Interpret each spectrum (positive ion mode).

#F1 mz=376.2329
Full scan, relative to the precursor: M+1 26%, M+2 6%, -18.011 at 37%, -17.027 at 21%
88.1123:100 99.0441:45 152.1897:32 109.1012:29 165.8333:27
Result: Best ion formula, uncertain: C18H34NO7+. A better scan would help confirm this. RT = 8.6 min Collision energy 30.
Peak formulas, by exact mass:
109.1012 C8H13+
99.0441 C5H7O2+
88.1123 C5H14N+

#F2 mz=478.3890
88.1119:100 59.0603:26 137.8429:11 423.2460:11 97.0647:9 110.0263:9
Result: Best ion formula, uncertain: C29H52NO4+. A better scan would help confirm this. The spectrum may be mixed. RT = 8.5 min Collision energy 30.
Peak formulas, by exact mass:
97.0647 C6H9O+
88.1119 C5H14N+

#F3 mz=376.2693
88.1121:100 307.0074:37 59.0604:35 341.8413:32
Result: Best ion formula, uncertain: C19H38NO6+. A better scan would help confirm this. Much of the strong signal is not assigned to this ion. The spectrum may be mixed. RT = 8.6 min Collision energy 30.

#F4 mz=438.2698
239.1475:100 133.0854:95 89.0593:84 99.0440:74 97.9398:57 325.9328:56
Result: Best ion formula, uncertain: C20H40NO9+. The call may need more than this one scan. The spectrum may be mixed. RT = 8.6 min Collision energy 30.
Peak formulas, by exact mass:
133.0854 C6H13O3+
99.0440 C5H7O2+
89.0593 C4H9O2+

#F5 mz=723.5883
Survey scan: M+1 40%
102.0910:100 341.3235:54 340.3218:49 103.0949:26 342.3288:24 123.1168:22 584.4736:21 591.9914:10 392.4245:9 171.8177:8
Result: Best ion formula, uncertain: C42H79N2O7+. A better scan would help confirm this. RT = 8.6 min Collision energy 30.

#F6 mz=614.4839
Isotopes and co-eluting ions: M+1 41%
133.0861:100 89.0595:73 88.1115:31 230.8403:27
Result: Best ion formula, uncertain: C31H68NO10+. RT = 8.6 min Collision energy 30.
Peak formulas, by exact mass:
133.0861 C6H13O3+
89.0595 C4H9O2+

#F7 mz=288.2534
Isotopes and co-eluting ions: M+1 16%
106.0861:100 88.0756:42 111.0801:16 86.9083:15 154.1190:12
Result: Tentatively Lauryl diethanolamide, CCCCCCCCCCCC(=O)N(CCO)CCO or a related isomer (C16H33NO3, [M+H]+). RT = 8.5 min Collision energy 30.
Ranked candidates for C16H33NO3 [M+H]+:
Lauryl diethanolamide, CCCCCCCCCCCC(=O)N(CCO)CCO 32%
something else 68%
Peak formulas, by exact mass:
111.0801 C7H11O+
106.0861 C4H12NO2+
88.0756 C4H10NO+

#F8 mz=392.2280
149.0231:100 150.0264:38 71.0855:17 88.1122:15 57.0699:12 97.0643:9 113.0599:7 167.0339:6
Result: Best ion formula, uncertain: C18H34NO8+. Another ion of the same compound would help confirm this. The spectrum may be mixed. RT = 8.6 min Collision energy 30.
Peak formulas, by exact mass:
167.0339 C8H7O4+
149.0231 C8H5O3+
113.0599 C6H9O2+
97.0643 C6H9O+
88.1122 C5H14N+
71.0855 C5H11+
57.0699 C4H9+

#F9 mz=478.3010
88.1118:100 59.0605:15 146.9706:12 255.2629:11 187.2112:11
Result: Fragments with one fitting formula: 88.1118 C5H14N+, 59.0605 C2H7N2+. The spectrum may be mixed. RT = 8.6 min Collision energy 30.

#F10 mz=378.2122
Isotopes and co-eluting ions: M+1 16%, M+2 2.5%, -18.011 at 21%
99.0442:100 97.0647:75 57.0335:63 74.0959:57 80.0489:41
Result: Best ion formula, uncertain: C17H32NO8+. A better scan would help confirm this. RT = 8.6 min Collision energy 30.
Peak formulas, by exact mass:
99.0442 C5H7O2+
97.0647 C6H9O+
80.0489 C5H6N+
74.0959 C4H12N+
57.0335 C3H5O+

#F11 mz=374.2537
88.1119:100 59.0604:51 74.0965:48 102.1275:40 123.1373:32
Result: Best ion formula, uncertain: C19H36NO6+. A better scan would help confirm this. The spectrum may be mixed. RT = 8.5 min Collision energy 30.
Peak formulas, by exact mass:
102.1275 C6H16N+
88.1119 C5H14N+
74.0965 C4H12N+

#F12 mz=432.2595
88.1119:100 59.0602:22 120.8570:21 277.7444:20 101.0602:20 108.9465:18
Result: Fragments with one fitting formula: 88.1119 C5H14N+, 59.0602 C2H7N2+. The spectrum may be mixed. RT = 8.6 min Collision energy 30.

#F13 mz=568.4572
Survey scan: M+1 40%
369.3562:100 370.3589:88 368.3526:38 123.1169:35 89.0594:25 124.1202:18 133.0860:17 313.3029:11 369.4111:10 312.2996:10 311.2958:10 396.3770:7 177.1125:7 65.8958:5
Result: Best ion formula, uncertain: C33H62NO6+. RT = 8.6 min Collision energy 30.
Peak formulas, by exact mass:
370.3589 C27H46+•
368.3526 C23H46NO2+
123.1169 C9H15+

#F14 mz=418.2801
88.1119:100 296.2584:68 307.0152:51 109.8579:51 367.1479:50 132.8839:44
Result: Best ion formula, uncertain: C21H40NO7+. A better scan would help confirm this. Much of the strong signal is not assigned to this ion. The spectrum may be mixed. RT = 8.5 min Collision energy 30.

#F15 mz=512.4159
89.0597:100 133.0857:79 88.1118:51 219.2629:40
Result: Best ion formula, uncertain: C26H58NO8+. The spectrum may be mixed. RT = 8.6 min Collision energy 30.
Peak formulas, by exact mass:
133.0857 C6H13O3+
89.0597 C4H9O2+

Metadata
Species: Caenorhabditis elegans
Mass spectrometer: Thermo Orbitrap ID-X Tribrid
This injection: medium: NGM plates with OP50, 51 mM NaCl; genotype: osm-8(dr170) mutant; time: day 1 adult; material: whole worms (day 1 adults); method: positive mode lipidomics, C18; chromatography: Reversed phase; Thermo Accucore Vanquish C18+ UHPLC (100 x 2.1mm, 1.5um)
Data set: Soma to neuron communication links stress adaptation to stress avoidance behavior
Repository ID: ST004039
